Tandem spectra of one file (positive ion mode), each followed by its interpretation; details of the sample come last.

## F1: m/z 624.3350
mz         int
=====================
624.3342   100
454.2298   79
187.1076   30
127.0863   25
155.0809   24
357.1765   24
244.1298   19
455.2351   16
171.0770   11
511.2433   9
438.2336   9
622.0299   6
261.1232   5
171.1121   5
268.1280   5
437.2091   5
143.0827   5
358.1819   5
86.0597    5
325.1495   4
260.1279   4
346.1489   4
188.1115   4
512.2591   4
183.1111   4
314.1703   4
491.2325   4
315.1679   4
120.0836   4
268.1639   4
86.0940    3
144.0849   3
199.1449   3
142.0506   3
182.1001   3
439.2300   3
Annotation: Best ion formula, uncertain: C28H46N7O9+. Estimated probability 0.71. tR 136 s.
Fragment ions: 86.0597 = C4H8NO+ | 127.0863 = C6H11N2O+ | 155.0809 = C7H11N2O2+ | 171.0770 = C7H11N2O3+ | 171.1121 = C8H15N2O2+ | 187.1076 = C8H15N2O3+ | 260.1279 = C15H18NO3+ | 261.1232 = C14H17N2O3+ | 268.1639 = C13H22N3O3+ | 357.1765 = C15H25N4O6+ | 438.2336 = C20H32N5O6+ | 511.2433 = C26H33N5O6+• | 624.3342 = C28H46N7O9+ (precursor)

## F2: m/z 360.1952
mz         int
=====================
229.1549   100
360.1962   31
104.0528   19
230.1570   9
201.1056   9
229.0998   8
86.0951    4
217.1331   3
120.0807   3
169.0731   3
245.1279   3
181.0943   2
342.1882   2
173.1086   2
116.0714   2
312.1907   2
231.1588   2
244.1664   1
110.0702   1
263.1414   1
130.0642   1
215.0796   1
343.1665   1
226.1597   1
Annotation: C16H30N3O4S+; most likely C16H29N3O4S as [M+H]+. No structure assigned. Estimated probability 0.93. tR 145 s.
Fragment ions: 104.0528 = C4H10NS+ | 201.1056 = C9H17N2OS+ | 229.0998 = C10H17N2O2S+ | 229.1549 = C11H21N2O3+ | 360.1962 = C16H30N3O4S+ (precursor)
Possible structures for C16H29N3O4S [M+H]+ (probability): 26% Met-Pro-Ile, CCC(C)C(NC(=O)C1CCCN1C(=O)C(N)CCSC)C(=O)O | 21% Met-Pro-Leu, CSCCC(N)C(=O)N1CCCC1C(=O)NC(CC(C)C)C(=O)O | 53% not listed

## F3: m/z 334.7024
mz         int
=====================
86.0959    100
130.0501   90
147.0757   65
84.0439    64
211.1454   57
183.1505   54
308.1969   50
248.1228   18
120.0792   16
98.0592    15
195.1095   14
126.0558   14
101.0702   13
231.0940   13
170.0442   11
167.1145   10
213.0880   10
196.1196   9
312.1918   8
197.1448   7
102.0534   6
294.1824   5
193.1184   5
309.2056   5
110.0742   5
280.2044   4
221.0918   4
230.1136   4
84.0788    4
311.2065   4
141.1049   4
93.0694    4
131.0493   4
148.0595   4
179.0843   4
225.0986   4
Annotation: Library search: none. No confident formula. By mass alone: 130.0501 C5H8NO3+, 126.0558 C6H8NO2+, 102.0534 C4H8NO2+, 101.0702 C4H9N2O+, 86.0959 C5H12N+, 84.0439 C4H6NO+. Commonly read as 86.0959 (leucine or isoleucine immonium), 84.0439 (glutamate or glutamine fragment), though other structures fit. tR 149 s.

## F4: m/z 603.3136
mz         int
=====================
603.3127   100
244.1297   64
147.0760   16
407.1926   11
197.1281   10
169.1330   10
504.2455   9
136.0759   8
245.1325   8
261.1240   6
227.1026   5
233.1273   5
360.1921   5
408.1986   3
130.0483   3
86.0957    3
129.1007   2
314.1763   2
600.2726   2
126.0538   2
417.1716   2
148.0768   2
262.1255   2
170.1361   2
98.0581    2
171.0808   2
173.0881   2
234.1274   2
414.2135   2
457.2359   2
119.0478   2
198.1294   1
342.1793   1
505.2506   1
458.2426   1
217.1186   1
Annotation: [M+H]+ of C29H42N6O8; probably CC(C)C(N)C(=O)N1CCCC1C(=O)NC(Cc1ccc(O)cc1)C(=O)N1CCCC1C(=O)NC(CCC(N)=O)C(=O)O or a near isomer. Class: Polypeptides. Estimated probability 0.76. tR 136 s.
Fragment ions: 86.0957 = C5H12N+ | 136.0759 = C8H10NO+ | 147.0760 = C5H11N2O3+ | 169.1330 = C9H17N2O+ | 197.1281 = C10H17N2O2+ | 233.1273 = C13H17N2O2+ | 261.1240 = C14H17N2O3+ | 504.2455 = C24H34N5O7+ (C5H9NO lost) | 603.3127 = C29H43N6O8+ (precursor)
Possible structures for C29H42N6O8 [M+H]+ (probability): 76% CC(C)C(N)C(=O)N1CCCC1C(=O)NC(Cc1ccc(O)cc1)C(=O)N1CCCC1C(=O)NC(CCC(N)=O)C(=O)O | 24% not listed

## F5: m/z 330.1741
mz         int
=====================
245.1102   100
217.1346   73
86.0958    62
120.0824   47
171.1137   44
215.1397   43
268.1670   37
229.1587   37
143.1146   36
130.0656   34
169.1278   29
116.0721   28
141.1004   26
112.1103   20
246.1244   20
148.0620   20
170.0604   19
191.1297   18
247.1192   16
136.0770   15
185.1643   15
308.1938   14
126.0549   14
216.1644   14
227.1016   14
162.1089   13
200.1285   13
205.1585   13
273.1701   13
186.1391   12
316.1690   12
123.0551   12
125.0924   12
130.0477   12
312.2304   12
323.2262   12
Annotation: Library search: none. No confident formula. By mass alone: 130.0656 C9H8N+, 86.0958 C5H12N+. Commonly read as 130.0656 (indole methylene), 86.0958 (leucine or isoleucine immonium), though other structures fit. tR 152 s.

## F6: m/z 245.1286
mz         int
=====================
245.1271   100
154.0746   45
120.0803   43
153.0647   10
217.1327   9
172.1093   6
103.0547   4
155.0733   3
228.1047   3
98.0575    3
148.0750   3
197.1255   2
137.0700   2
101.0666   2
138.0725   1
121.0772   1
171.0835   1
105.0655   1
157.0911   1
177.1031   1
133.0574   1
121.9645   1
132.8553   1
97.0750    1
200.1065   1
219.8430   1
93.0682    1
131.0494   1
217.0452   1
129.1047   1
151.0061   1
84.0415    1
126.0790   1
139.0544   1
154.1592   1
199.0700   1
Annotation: The ion is C14H17N2O2+. Class: Carboxylic acids and derivatives. A better scan would help confirm this. Estimated probability 0.98. tR 152 s.
Fragment ions: 103.0547 = C8H7+ | 137.0700 = C7H9N2O+ | 148.0750 = C9H10NO+ (C5H7NO lost) | 153.0647 = C7H9N2O2+ (C7H8 lost) | 217.1327 = C13H17N2O+ (CO lost) | 245.1271 = C14H17N2O2+ (precursor)

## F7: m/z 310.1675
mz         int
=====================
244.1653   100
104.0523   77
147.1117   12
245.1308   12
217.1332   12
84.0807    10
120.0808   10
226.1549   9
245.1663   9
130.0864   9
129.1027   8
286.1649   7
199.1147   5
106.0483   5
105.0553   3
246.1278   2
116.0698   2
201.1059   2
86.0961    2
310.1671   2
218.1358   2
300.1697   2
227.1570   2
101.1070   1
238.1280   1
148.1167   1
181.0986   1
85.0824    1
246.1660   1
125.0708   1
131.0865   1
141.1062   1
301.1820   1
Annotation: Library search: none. Ranked ion formulas (unconfirmed): C13H28NO5S+ (62% of fragment height). By mass alone: 129.1027 C6H13N2O+, 84.0807 C5H10N+. tR 143 s.

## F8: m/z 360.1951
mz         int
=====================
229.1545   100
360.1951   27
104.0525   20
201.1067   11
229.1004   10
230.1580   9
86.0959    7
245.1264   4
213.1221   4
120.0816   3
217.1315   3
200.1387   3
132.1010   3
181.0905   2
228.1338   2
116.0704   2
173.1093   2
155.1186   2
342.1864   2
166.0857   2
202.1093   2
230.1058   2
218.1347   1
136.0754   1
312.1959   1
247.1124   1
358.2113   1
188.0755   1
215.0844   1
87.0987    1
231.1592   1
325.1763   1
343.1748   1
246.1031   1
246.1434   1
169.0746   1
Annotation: C16H30N3O4S+; most likely C16H29N3O4S as [M+H]+. No structure assigned. Estimated probability 0.92. tR 146 s.
Fragment ions: 86.0959 = C5H12N+ | 104.0525 = C4H10NS+ | 229.1004 = C10H17N2O2S+ | 229.1545 = C11H21N2O3+ | 360.1951 = C16H30N3O4S+ (precursor)
Possible structures for C16H29N3O4S [M+H]+ (probability): 26% Met-Pro-Ile, CCC(C)C(NC(=O)C1CCCN1C(=O)C(N)CCSC)C(=O)O | 21% Met-Pro-Leu, CSCCC(N)C(=O)N1CCCC1C(=O)NC(CC(C)C)C(=O)O | 53% not listed

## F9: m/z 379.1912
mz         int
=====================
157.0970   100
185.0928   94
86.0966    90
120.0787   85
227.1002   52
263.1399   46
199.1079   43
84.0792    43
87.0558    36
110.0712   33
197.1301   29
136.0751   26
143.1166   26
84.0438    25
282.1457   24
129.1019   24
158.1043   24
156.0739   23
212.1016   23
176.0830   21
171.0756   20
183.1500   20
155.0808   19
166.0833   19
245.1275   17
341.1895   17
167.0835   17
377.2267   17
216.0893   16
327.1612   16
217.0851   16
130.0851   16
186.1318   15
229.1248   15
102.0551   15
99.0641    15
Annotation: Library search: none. No confident formula. By mass alone: 102.0551 C4H8NO2+, 87.0558 C3H7N2O+, 86.0966 C5H12N+, 84.0438 C4H6NO+. Commonly read as 86.0966 (leucine or isoleucine immonium), 84.0438 (glutamate or glutamine fragment), though other structures fit. tR 138 s.

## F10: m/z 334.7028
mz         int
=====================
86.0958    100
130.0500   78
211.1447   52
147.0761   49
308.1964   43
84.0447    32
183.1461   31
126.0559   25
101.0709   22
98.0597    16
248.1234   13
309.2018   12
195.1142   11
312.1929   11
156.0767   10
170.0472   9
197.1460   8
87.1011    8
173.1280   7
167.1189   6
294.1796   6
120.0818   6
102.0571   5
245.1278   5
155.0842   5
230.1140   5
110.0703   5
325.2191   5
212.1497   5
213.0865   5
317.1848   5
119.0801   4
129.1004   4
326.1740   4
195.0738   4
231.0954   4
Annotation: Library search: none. No confident formula. By mass alone: 130.0500 C5H8NO3+, 101.0709 C4H9N2O+, 86.0958 C5H12N+, 84.0447 C4H6NO+. Commonly read as 86.0958 (leucine or isoleucine immonium), 84.0447 (glutamate or glutamine fragment), though other structures fit. tR 147 s.

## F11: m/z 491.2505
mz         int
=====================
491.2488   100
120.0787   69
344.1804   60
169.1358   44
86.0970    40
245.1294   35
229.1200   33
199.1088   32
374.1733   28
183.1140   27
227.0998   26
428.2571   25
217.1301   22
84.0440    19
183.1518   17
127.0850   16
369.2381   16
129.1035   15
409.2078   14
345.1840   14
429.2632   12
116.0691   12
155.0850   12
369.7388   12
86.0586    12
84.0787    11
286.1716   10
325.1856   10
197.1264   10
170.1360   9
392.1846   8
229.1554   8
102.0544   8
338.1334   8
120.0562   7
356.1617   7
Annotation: Best ion formula, uncertain: C24H35N4O7+. Estimated probability 0.57. tR 154 s.
Fragment ions: 84.0440 = C4H6NO+ | 86.0970 = C5H12N+ | 102.0544 = C4H8NO2+ | 120.0562 = C6H6N3+ | 127.0850 = C6H11N2O+ | 155.0850 = C12H11+ | 197.1264 = C10H17N2O2+ | 199.1088 = C12H13N3+• | 229.1554 = C11H21N2O3+ | 245.1294 = C14H17N2O2+ | 286.1716 = C22H22+• | 325.1856 = C15H25N4O4+ | 338.1334 = C15H20N3O6+ | 344.1804 = C15H26N3O6+ | 491.2488 = C24H35N4O7+ (precursor)

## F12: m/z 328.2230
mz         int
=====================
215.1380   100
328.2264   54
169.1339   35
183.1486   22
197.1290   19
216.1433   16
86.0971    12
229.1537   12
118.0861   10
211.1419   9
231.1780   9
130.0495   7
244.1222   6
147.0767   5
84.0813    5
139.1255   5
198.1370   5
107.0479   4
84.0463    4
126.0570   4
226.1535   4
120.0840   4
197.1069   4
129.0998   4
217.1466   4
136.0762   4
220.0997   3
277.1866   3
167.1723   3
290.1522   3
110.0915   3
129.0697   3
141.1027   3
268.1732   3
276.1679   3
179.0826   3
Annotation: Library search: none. Ranked ion formulas (unconfirmed): C16H30N3O4+ (77% of fragment height). By mass alone: 169.1339 C9H17N2O+, 130.0495 C5H8NO3+, 118.0861 C5H12NO2+, 86.0971 C5H12N+, 84.0813 C5H10N+. tR 141 s.

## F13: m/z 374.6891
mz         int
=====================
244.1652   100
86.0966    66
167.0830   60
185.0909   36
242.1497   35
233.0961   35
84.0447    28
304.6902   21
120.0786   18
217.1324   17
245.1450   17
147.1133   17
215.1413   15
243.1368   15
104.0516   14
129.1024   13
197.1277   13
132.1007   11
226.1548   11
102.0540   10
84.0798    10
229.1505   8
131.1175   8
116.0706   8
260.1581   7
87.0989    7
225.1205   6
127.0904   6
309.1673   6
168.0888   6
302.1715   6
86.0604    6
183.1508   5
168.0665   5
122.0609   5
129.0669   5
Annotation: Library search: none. No confident formula. By mass alone: 122.0609 C7H8NO+, 116.0706 C5H10NO2+, 102.0540 C4H8NO2+, 86.0966 C5H12N+, 86.0604 C4H8NO+, 84.0798 C5H10N+, 84.0447 C4H6NO+. Commonly read as 86.0966 (leucine or isoleucine immonium), 84.0447 (glutamate or glutamine fragment), though other structures fit. tR 148 s.

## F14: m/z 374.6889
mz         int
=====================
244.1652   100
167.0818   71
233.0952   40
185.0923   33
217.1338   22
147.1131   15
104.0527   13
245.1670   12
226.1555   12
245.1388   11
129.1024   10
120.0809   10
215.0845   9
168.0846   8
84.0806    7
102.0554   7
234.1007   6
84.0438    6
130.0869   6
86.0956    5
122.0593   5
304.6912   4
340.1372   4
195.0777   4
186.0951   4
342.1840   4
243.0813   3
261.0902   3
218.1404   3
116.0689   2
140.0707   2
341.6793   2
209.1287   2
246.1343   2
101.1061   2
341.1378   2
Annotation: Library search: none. No confident formula. By mass alone: 130.0869 C6H12NO2+, 129.1024 C6H13N2O+, 102.0554 C4H8NO2+, 84.0806 C5H10N+, 84.0438 C4H6NO+. tR 146 s.

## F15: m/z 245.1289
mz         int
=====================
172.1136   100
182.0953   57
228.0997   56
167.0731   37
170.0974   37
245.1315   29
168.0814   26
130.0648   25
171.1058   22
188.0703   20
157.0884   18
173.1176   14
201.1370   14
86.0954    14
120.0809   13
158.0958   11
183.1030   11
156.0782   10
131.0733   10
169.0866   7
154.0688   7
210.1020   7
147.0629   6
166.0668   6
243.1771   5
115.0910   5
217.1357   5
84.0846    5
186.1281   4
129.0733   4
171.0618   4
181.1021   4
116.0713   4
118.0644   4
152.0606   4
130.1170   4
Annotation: C14H17N2O2+; most likely C14H16N2O2 as [M+H]+. No structure assigned. Estimated probability 0.94. tR 141 s.
Fragment ions: 86.0954 = C5H12N+ | 116.0713 = C5H10NO2+ | 118.0644 = C8H8N+ | 130.0648 = C9H8N+ | 157.0884 = C11H11N+• | 158.0958 = C11H12N+ (C3H5NO2 lost) | 167.0731 = C12H9N+• | 168.0814 = C12H10N+ (C2H7NO2 lost) | 182.0953 = C13H12N+ (CH5NO2 lost) | 183.1030 = C13H13N+• | 186.1281 = C13H16N+ (CHNO2 lost) | 188.0703 = C11H10NO2+ (C3H7N lost) | 201.1370 = C13H17N2+ (CO2 lost) | 228.0997 = C14H14NO2+ (NH3 lost)
Possible structures for C14H16N2O2 [M+H]+ (probability): 36% CC1(C)NC(C(=O)O)Cc2c1[nH]c1ccccc21 | 18% CCC1NC(C(=O)O)Cc2c1[nH]c1ccccc21 | 46% not listed

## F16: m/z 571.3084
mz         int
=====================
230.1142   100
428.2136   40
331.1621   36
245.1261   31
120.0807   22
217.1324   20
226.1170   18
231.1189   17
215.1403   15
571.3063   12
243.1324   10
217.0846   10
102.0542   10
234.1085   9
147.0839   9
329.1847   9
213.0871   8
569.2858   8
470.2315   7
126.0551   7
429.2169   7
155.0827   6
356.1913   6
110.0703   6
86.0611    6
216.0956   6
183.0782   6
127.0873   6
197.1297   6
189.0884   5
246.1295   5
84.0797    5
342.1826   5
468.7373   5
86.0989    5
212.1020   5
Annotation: C25H43N6O9+; most likely C25H42N6O9 as [M+H]+. No structure assigned. A better scan would help confirm this. Estimated probability 0.81. tR 135 s.
Fragment ions: 84.0797 = C5H10N+ | 102.0542 = C4H8NO2+ | 110.0703 = C5H8N3+ | 126.0551 = C6H8NO2+ | 127.0873 = C6H11N2O+ | 189.0884 = C8H9N6+ | 212.1020 = C9H14N3O3+ | 215.1403 = C13H17N3+• | 217.0846 = C13H13O3+ | 217.1324 = C13H17N2O+ | 226.1170 = C10H16N3O3+ | 234.1085 = C8H16N3O5+ | 243.1324 = C11H19N2O4+ | 329.1847 = C19H25N2O3+ | 571.3063 = C25H43N6O9+ (precursor)

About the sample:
Organism listed for the study: Homo sapiens
Instrument: maXis
Medium: brain heart infusion broth
Extract: SPE, 100% methanol elution
Strain: Streptococcus intermedius F0413
Method: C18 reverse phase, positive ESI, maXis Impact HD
Setting: aerobic
Material: culture supernatant
Dataset: HMP cultures full set
Accession: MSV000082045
